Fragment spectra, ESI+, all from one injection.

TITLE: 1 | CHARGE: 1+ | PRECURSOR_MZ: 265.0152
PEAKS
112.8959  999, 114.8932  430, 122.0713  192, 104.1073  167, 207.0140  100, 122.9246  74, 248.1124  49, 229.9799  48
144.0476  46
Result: No annotation. Retention time: 14 s.

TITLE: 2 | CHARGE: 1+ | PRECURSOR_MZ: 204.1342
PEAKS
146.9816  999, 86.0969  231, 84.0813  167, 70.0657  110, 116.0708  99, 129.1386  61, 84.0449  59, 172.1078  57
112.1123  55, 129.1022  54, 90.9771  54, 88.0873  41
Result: Best ion formula, uncertain: C8H18N3O3+. Retention time: 14 s.

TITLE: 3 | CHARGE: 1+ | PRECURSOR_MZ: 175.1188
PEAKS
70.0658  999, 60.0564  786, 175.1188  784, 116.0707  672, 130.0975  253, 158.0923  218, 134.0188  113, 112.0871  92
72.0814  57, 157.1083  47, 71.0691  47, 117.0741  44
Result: Tentatively Arginine, NC(N)=NCCCC(N)C(=O)O (C6H14N4O2, [M+H]+). Class: Carboxylic acids and derivatives. Estimated probability 0.69. Retention time: 14 s.
Structure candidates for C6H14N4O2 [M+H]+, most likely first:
Arginine, NC(N)=NCCCC(N)C(=O)O (0.69)
something else (0.31)
Annotated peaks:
175.1188 C6H15N4O2+ (precursor)
158.0923 C6H12N3O2+
157.1083 C6H13N4O+
130.0975 C5H12N3O+
116.0707 C5H10NO2+
112.0871 C5H10N3+
72.0814 C4H10N+
70.0658 C4H8N+

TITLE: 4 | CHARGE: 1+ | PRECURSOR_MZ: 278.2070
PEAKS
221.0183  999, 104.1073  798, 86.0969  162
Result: Best ion formula, uncertain: C12H28N3O4+. This ion alone may not settle the call. Much of the strong signal is not assigned to this ion. Retention time: 14 s.

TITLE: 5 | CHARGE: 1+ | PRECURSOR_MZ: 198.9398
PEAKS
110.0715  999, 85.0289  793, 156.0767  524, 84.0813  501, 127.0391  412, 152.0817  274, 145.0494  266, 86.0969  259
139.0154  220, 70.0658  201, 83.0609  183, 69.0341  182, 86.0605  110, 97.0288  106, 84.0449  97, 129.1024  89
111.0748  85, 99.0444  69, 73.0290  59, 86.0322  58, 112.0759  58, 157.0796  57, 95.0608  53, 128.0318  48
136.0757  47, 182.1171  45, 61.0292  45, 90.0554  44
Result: Unknown. Retention time: 15 s.

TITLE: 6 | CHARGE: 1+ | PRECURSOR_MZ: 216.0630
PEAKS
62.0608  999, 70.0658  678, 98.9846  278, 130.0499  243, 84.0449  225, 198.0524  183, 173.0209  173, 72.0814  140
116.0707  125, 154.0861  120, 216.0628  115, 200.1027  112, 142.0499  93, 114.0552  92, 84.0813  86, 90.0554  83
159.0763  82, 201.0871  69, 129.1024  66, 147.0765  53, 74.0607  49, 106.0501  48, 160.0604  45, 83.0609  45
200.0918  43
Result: Likely glycerol-3-phosphoethanolamine, NCCOP(=O)(O)OCC(O)CO (C5H14NO6P, [M+H]+). Estimated probability 0.86. Retention time: 16 s.
Structure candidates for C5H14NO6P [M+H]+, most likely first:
glycerol-3-phosphoethanolamine, NCCOP(=O)(O)OCC(O)CO (0.86)
something else (0.14)
Annotated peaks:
216.0628 C5H15NO6P+ (precursor)
198.0524 C5H13NO5P+
173.0209 C3H10O6P+
130.0499 C5H8NO3+
116.0707 C5H10NO2+
114.0552 C5H8NO2+
106.0501 C3H8NO3+
98.9846 H4O4P+
90.0554 C3H8NO2+
84.0813 C5H10N+
84.0449 C4H6NO+
74.0607 C3H8NO+
72.0814 C4H10N+
70.0658 C4H8N+
62.0608 C2H8NO+

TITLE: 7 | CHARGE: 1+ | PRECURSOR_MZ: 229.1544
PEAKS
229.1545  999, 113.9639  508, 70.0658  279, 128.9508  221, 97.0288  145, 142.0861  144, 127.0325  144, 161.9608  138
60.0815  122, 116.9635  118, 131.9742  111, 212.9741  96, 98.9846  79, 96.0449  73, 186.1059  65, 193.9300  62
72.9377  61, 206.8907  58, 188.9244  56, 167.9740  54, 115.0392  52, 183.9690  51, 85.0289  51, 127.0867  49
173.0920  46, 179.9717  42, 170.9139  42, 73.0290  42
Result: Best ion formula, uncertain: C11H21N2O3+. This scan alone may not settle the call. Retention time: 18 s.

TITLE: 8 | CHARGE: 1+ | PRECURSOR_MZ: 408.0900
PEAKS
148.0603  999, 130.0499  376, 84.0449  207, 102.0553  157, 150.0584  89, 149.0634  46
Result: Tentative formulas, best first: C22H18NO5S+ (score 0.46, explains 79%). By mass alone: 148.0603 C5H10NO4+, 130.0499 C5H8NO3+, 102.0553 C4H8NO2+, 84.0449 C4H6NO+. Often a marker: 84.0449 (glutamate or glutamine fragment); isomers are possible. Retention time: 18 s.

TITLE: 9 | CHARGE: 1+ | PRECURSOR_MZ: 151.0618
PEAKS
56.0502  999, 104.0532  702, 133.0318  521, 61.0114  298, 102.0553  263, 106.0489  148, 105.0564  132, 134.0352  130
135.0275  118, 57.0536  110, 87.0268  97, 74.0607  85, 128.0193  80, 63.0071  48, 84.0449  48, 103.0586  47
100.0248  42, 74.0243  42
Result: Best ion formula, uncertain: C6H7N4O+. Much of the strong signal is not assigned to this ion. Retention time: 18 s.

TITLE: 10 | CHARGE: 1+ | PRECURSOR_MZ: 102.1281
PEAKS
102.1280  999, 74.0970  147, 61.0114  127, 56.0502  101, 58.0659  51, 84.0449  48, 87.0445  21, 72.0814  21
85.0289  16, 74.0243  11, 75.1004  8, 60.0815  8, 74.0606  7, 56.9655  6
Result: Tentatively Triethylamine, CCN(CC)CC (C6H15N, [M+H]+). Retention time: 19 s.

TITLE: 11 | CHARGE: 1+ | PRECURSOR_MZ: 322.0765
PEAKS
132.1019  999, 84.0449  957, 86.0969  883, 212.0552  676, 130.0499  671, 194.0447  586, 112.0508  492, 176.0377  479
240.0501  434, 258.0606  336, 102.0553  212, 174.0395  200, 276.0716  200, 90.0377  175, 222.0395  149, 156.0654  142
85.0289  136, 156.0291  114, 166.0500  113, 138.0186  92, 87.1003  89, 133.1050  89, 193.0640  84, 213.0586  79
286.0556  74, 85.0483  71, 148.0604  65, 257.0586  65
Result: Likely formula C11H15NO10 ([M+H]+, ion C11H16NO10+). Class: Carboxylic acids and derivatives. Estimated probability 1.00. Retention time: 21 s.
Structure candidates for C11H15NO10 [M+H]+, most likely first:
O=C(O)CCC(NC(=O)CC(O)(CC(=O)O)C(=O)O)C(=O)O (0.41)
O=C(O)CCC(NC(=O)C(O)(CC(=O)O)CC(=O)O)C(=O)O (0.08)
something else (0.51)
Annotated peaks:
286.0556 C11H12NO8+
276.0716 C10H14NO8+
258.0606 C10H12NO7+
240.0501 C10H10NO6+
222.0395 C10H8NO5+
212.0552 C9H10NO5+
194.0447 C9H8NO4+
174.0395 C6H8NO5+
166.0500 C8H8NO3+
156.0654 C7H10NO3+
156.0291 C6H6NO4+
148.0604 C5H10NO4+
138.0186 C6H4NO3+
130.0499 C5H8NO3+
102.0553 C4H8NO2+
86.0969 C5H12N+
85.0289 C4H5O2+
84.0449 C4H6NO+

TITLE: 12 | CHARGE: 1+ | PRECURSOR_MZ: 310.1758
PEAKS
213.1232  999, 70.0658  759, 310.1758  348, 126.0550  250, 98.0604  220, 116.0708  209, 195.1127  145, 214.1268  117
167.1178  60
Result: [M+H]+ of C15H23N3O4; probably Pro-Pro-Pro, O=C(O)C1CCCN1C(=O)C1CCCN1C(=O)C1CCCN1 or a near isomer. Class: Polypeptides. Estimated probability 0.78. Retention time: 23 s.
Structure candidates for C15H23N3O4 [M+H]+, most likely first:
Pro-Pro-Pro, O=C(O)C1CCCN1C(=O)C1CCCN1C(=O)C1CCCN1 (0.78)
something else (0.22)
Annotated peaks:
310.1758 C15H24N3O4+ (precursor)
213.1232 C10H17N2O3+
195.1127 C10H15N2O2+
167.1178 C9H15N2O+
126.0550 C6H8NO2+
116.0708 C5H10NO2+
98.0604 C5H8NO+
70.0658 C4H8N+

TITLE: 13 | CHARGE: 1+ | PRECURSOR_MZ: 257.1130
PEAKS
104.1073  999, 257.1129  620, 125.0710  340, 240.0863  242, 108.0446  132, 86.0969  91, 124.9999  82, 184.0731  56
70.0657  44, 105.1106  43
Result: Tentatively 1-(beta-Ribofuranosyl)-1,4-dihydronicotinamide, NC(=O)C1=CN(C2OC(CO)C(O)C2O)C=CC1 (C11H16N2O5, [M+H]+). Estimated probability 0.62. Retention time: 23 s.
Structure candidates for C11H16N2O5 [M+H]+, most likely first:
1-(beta-Ribofuranosyl)-1,4-dihydronicotinamide, NC(=O)C1=CN(C2OC(CO)C(O)C2O)C=CC1 (0.62)
something else (0.38)
Annotated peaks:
257.1129 C11H17N2O5+ (precursor)
240.0863 C11H14NO5+
125.0710 C6H9N2O+
108.0446 C6H6NO+
104.1073 C5H14NO+
86.0969 C5H12N+
70.0657 C4H8N+

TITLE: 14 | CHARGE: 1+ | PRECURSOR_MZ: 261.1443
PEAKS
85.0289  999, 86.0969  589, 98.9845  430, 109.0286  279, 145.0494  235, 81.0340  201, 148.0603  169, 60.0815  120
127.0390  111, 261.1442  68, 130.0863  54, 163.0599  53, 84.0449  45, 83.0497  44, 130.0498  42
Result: Likely formula C11H20N2O5 ([M+H]+, ion C11H21N2O5+). Class: Carboxylic acids and derivatives. Estimated probability 0.71. Retention time: 24 s.
Annotated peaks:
261.1442 C11H21N2O5+ (precursor)
163.0599 C6H11O5+
148.0603 C5H10NO4+
145.0494 C6H9O4+
130.0863 C6H12NO2+
130.0498 C5H8NO3+
127.0390 C6H7O3+
109.0286 C6H5O2+
86.0969 C5H12N+
85.0289 C4H5O2+
84.0449 C4H6NO+
83.0497 C5H7O+
81.0340 C5H5O+
60.0815 C3H10N+

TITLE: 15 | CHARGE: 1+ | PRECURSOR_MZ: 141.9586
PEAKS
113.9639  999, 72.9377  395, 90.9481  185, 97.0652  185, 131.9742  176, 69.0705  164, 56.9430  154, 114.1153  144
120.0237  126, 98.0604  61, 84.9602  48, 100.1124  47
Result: Likely inorganic or metal-containing ion. Estimated probability 0.80. Retention time: 25 s.

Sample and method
Organism or sample type: Homo sapiens
Acquired on: Q Exactive
Study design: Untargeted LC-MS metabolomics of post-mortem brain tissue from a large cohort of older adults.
Sample metadata: material: brain tissue
Project: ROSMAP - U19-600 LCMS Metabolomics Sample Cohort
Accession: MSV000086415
